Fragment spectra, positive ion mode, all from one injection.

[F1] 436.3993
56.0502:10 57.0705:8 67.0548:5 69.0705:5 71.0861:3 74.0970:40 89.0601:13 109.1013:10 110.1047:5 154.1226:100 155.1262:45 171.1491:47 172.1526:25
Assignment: The ion is C24H54NO5+. Class: Organooxygen compounds. This scan alone may not settle the call. RT = 657 s.
Fragment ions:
  154.1226 C9H16NO+
  109.1013 C8H13+
  69.0705 C5H9+
  67.0548 C5H7+
  57.0705 C4H9+

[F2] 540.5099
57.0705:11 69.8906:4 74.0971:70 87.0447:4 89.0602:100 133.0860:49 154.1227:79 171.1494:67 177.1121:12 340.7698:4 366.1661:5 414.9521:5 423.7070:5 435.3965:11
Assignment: By mass alone: 171.1494 C9H19N2O+, 154.1227 C9H16NO+, 133.0860 C6H13O3+, 89.0602 C4H9O2+, 74.0971 C4H12N+. Often a marker: 133.0860 (polyethylene glycol unit), 89.0602 (polyethylene glycol unit); isomers are possible. No confident formula. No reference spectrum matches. RT = 658 s

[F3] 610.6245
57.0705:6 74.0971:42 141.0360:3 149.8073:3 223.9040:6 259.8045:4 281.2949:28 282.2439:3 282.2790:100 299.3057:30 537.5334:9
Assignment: Formula candidates: C38H80N3O2+ (62% of fragment height). The first would be C38H79N3O2 as [M+H]+. Assuming C38H80N3O2+: fragments: 299.3057 C18H39N2O+, 282.2790 C18H36NO+, 281.2949 C18H37N2+, 74.0971 C4H12N+, 57.0705 C4H9+. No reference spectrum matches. RT = 660 s

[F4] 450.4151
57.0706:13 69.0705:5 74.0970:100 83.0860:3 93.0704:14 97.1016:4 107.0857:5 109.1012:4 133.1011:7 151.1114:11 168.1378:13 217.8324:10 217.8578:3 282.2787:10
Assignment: By mass alone: 133.1011 C10H13+, 93.0704 C7H9+, 74.0970 C4H12N+. No confident formula. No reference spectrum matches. RT = 660 s

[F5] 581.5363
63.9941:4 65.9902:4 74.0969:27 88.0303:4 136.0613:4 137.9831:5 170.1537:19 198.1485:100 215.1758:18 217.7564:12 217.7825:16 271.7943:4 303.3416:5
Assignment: By mass alone: 74.0969 C4H12N+. Formula candidates: C34H69N4O3+ (47% of fragment height). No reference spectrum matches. RT = 661 s

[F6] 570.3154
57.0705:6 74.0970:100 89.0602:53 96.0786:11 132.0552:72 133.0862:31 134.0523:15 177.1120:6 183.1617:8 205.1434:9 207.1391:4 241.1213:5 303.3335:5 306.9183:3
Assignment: Formula candidates: C27H50NNaO8P+ (72% of fragment height). The first would be C27H50NO8P as [M+Na]+. Assuming C27H50NNaO8P+: fragment formulas: 205.1434 C10H21O4+, 96.0786 C4H11NNa+, 74.0970 C4H12N+, 57.0705 C4H9+. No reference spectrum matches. RT = 662 s

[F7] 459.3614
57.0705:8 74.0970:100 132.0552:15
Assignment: By mass alone: 74.0970 C4H12N+. Formula candidates: C25H51N2O3S+ (42% of fragment height). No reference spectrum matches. RT = 663 s

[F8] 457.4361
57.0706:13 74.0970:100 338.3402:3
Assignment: By mass alone: 74.0970 C4H12N+. Formula candidates: C27H57N2O3+ (48% of fragment height). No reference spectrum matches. RT = 666 s

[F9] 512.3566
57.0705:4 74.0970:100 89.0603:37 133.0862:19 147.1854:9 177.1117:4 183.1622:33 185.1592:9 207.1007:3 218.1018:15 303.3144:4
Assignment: By mass alone: 133.0862 C6H13O3+, 89.0603 C4H9O2+, 74.0970 C4H12N+. Often a marker: 133.0862 (polyethylene glycol unit), 89.0603 (polyethylene glycol unit); isomers are possible. No confident formula. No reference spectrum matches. RT = 668 s

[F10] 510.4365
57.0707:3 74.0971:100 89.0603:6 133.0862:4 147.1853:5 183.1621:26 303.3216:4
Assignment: Best ion formula, uncertain: C27H60NO7+. RT = 670 s

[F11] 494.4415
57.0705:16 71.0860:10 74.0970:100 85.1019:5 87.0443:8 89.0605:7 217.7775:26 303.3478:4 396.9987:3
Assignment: Best ion formula, uncertain: C27H60NO6+. The call may need more than this one scan. RT = 670 s.
Fragment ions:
  87.0443 C4H7O2+
  85.1019 C6H13+
  71.0860 C5H11+
  57.0705 C4H9+

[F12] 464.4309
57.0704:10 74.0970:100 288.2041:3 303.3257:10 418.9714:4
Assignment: By mass alone: 74.0970 C4H12N+, 57.0704 C4H9+. No confident formula. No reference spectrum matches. RT = 675 s

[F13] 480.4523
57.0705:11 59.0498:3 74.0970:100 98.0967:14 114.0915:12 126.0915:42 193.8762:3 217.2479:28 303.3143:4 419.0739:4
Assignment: Formula candidates: C29H58N3O2+ (65% of fragment height). The first would be C29H57N3O2 as [M+H]+. Assuming C29H58N3O2+: fragment formulas: 126.0915 C7H12NO+, 114.0915 C6H12NO+, 98.0967 C6H12N+, 74.0970 C4H12N+, 57.0705 C4H9+. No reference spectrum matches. RT = 676 s

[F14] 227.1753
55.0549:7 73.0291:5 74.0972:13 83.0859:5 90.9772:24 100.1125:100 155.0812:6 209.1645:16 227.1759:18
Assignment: C12H23N2O2+; most likely C12H22N2O2 as [M+H]+. No structure assigned. RT = 677 s.
Chance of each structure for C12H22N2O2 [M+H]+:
  1,8-diazacyclotetradecane-2,7-dione, O=C1CCCCC(=O)NCCCCCCN1: 0.37
  none of these: 0.63
Fragment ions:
  227.1759 precursor
  209.1645 C12H21N2O+
  155.0812 C7H11N2O2+
  100.1125 C6H14N+
  83.0859 C6H11+
  74.0972 C4H12N+
  73.0291 C3H5O2+
  55.0549 C4H7+

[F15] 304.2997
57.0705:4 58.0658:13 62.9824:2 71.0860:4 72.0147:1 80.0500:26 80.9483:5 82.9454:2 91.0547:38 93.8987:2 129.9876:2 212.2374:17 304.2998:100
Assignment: [M]+ of C21H38N; probably Benzododecinium, CCCCCCCCCCCC[N+](C)(C)Cc1ccccc1 or a near isomer. RT = 678 s.
Chance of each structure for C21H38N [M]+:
  Benzododecinium, CCCCCCCCCCCC[N+](C)(C)Cc1ccccc1: 0.71
  Cetylpyridinium, CCCCCCCCCCCCCCCC[n+]1ccccc1: 0.06
  none of these: 0.23
Fragment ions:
  304.2998 precursor
  212.2374 C14H30N+
  91.0547 C7H7+
  80.0500 C5H6N+
  71.0860 C5H11+
  58.0658 C3H8N+
  57.0705 C4H9+

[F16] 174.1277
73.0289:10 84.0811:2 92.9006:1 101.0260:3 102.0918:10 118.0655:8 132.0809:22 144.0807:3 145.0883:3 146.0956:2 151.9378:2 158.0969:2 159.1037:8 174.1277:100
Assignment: [M+H]+ of C12H15N, probably 2,2,4-Trimethyl-1,2-dihydroquinoline, CC1=CC(C)(C)Nc2ccccc21. RT = 678 s.
Chance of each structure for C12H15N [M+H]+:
  2,2,4-Trimethyl-1,2-dihydroquinoline, CC1=CC(C)(C)Nc2ccccc21: 0.76
  none of these: 0.24
Fragment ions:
  174.1277 precursor
  159.1037 C11H13N+•
  158.0969 C11H12N+
  145.0883 C10H11N+•
  144.0807 C10H10N+
  132.0809 C9H10N+
  118.0655 C8H8N+
  84.0811 C5H10N+

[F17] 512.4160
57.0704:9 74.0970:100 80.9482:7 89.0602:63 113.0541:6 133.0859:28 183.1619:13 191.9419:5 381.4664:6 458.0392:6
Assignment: Best ion formula, uncertain: C26H58NO8+. Class: Organooxygen compounds. RT = 678 s.
Fragment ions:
  133.0859 C6H13O3+
  89.0602 C4H9O2+
  57.0704 C4H9+

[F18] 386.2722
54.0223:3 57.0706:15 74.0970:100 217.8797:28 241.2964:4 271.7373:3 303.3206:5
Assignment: By mass alone: 74.0970 C4H12N+. Formula candidates: C21H40NO3S+ (37% of fragment height). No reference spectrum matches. RT = 679 s

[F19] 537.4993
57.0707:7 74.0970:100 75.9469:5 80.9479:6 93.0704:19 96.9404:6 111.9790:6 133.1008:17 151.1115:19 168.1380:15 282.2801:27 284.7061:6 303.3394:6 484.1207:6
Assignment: By mass alone: 93.0704 C7H9+, 74.0970 C4H12N+. Formula candidates: C33H65N2O3+ (38% of fragment height). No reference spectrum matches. RT = 680 s

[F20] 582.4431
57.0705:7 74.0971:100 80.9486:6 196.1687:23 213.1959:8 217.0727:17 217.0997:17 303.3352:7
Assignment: By mass alone: 74.0971 C4H12N+, 57.0705 C4H9+. No confident formula. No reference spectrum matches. RT = 682 s

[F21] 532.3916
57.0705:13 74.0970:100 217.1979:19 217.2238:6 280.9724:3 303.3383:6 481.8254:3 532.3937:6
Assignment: By mass alone: 74.0970 C4H12N+, 57.0705 C4H9+. No confident formula. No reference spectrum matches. RT = 688 s

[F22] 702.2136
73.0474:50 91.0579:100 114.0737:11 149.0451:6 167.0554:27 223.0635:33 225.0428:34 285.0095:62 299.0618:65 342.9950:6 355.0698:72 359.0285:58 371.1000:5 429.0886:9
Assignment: Likely siloxane background ion. RT = 689 s

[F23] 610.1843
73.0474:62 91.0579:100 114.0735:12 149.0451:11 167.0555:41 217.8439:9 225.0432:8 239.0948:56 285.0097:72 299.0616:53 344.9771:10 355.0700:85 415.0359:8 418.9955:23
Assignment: Likely siloxane background ion. RT = 689 s

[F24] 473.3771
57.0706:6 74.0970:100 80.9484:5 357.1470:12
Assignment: By mass alone: 74.0970 C4H12N+. Formula candidates: C26H53N2O3S+ (48% of fragment height). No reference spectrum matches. RT = 695 s

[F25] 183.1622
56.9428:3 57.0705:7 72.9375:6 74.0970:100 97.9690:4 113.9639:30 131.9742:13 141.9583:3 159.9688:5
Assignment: By mass alone: 74.0970 C4H12N+. No confident formula. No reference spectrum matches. RT = 697 s

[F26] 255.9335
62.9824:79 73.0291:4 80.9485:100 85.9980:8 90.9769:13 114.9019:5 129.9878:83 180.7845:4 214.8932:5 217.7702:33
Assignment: Likely inorganic or metal-containing ion. RT = 701 s

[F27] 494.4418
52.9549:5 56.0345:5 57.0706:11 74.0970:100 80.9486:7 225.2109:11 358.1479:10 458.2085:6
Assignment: Best ion formula, uncertain: C27H60NO6+. Another ion of the same compound would help confirm this. RT = 703 s.
Fragment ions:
  74.0970 C4H12N+
  57.0706 C4H9+

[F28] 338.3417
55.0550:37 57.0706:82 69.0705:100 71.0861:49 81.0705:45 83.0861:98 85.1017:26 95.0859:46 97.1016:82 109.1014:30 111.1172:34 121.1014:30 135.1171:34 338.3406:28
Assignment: C22H44NO+; most likely C22H43NO as [M+H]+. No structure assigned. RT = 705 s.
Fragment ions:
  338.3406 precursor
  135.1171 C10H15+
  121.1014 C9H13+
  111.1172 C8H15+
  109.1014 C8H13+
  97.1016 C7H13+
  95.0859 C7H11+
  85.1017 C6H13+
  83.0861 C6H11+
  81.0705 C6H9+
  71.0861 C5H11+
  69.0705 C5H9+
  57.0706 C4H9+
  55.0550 C4H7+

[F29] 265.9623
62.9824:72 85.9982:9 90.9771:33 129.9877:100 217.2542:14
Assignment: Likely inorganic or metal-containing ion. RT = 715 s

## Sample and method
Source given for the study: environmental samples
MS platform: Q Exactive
Preparation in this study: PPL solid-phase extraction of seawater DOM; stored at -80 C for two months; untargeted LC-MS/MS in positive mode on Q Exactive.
Method: LC-MS/MS positive mode, Q Exactive
Material: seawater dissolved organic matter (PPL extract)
Setting: shipboard incubation experiment
Project: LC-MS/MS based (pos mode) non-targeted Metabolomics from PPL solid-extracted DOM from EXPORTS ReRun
Keywords: dom, EXPORTS, Marine Metabolomics
